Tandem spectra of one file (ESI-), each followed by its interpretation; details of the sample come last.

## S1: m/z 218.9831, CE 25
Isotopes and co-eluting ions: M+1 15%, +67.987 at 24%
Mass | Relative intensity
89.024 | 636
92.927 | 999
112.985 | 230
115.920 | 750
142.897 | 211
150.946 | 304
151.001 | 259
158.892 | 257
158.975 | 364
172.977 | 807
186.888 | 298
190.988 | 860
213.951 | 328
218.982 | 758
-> Likely inorganic or metal-containing ion. Observed at 19.1 min.

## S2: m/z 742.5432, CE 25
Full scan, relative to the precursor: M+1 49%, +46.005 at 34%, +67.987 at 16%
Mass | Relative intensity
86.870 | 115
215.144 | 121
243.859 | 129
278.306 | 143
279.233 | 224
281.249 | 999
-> Ion C41H77NO8P-, likely [M-H]- of C41H78NO8P; structure open. Observed at 18.9 min.
Peak formulas, by exact mass: 281.249 = C18H33O2- | 279.233 = C18H31O2- | 215.144 = C15H19O-

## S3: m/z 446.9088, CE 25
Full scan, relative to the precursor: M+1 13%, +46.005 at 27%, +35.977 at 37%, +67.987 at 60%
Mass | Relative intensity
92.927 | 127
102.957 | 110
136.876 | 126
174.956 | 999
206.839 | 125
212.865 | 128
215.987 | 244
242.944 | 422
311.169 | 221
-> Likely inorganic or metal-containing ion. This scan alone may not settle the call. Observed at 19.3 min.

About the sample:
Species: Homo sapiens
Instrument: ABI Sciex 6600 TripleTOF
Study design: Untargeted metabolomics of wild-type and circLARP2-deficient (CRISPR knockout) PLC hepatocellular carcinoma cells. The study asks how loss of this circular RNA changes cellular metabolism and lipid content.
Preparation in this study: Cells washed with PBS, extracted with cold methanol/acetonitrile (1:1), dried, redissolved in acetonitrile/water; HILIC (BEH Amide) with ammonium acetate/hydroxide and acetonitrile gradient; AB Sciex 6600 TripleTOF, positive and negative modes.
Strain: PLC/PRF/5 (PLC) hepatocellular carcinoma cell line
Material: Cultured cells
Genotype: wild type
Sample: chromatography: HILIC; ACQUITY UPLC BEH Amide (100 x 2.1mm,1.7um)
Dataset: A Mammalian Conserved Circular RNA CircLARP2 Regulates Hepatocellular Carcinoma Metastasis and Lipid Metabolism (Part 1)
